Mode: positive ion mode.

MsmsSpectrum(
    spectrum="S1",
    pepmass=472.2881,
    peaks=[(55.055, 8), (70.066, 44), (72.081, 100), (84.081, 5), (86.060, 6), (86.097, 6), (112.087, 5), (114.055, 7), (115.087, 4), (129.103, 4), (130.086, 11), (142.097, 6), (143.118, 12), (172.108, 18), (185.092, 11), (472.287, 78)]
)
By mass alone: 172.108 C7H14N3O2+, 143.118 C7H15N2O+, 142.097 C6H12N3O+, 130.086 C6H12NO2+, 114.055 C5H8NO2+, 86.097 C5H12N+, 86.060 C4H8NO+. Energy setting: 27.5.

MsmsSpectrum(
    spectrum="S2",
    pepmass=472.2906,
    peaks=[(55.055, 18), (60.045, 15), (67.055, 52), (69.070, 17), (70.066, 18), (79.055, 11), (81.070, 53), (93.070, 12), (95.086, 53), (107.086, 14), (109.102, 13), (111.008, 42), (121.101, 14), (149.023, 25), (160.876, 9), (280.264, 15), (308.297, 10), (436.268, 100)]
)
Tentative composition C24H42NO8+. Energy setting: 27.5.
Peak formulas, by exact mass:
  280.264 C18H34NO+
  149.023 C8H5O3+
  121.101 C9H13+
  111.008 C5H3O3+
  109.102 C8H13+
  107.086 C8H11+
  95.086 C7H11+
  93.070 C7H9+
  81.070 C6H9+
  79.055 C6H7+
  70.066 C4H8N+
  69.070 C5H9+
  67.055 C5H7+
  60.045 C2H6NO+
  55.055 C4H7+

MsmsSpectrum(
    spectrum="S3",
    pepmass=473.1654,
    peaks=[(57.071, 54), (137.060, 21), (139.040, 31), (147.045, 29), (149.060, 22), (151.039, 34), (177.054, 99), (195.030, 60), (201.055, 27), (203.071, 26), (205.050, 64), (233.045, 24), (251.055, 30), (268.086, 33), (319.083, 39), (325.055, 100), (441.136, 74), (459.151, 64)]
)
Tentative composition C21H29O12+. Energy setting: 27.5.
Peak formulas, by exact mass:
  459.151 C20H27O12+ (loss of CH2)
  325.055 C14H13O9+
  251.055 C12H11O6+
  233.045 C12H9O5+
  205.050 C11H9O4+
  203.071 C12H11O3+
  201.055 C12H9O3+
  195.030 C9H7O5+
  177.054 C10H9O3+
  151.039 C8H7O3+
  149.060 C9H9O2+
  147.045 C9H7O2+
  139.040 C7H7O3+
  137.060 C8H9O2+
  57.071 C4H9+

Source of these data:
Organism listed for the study: Ginkgo biloba
Mass spectrometer: Q Exactive
Project: Reference metabolome of Ginkgo biloba, several tissues, redundant spectra removed
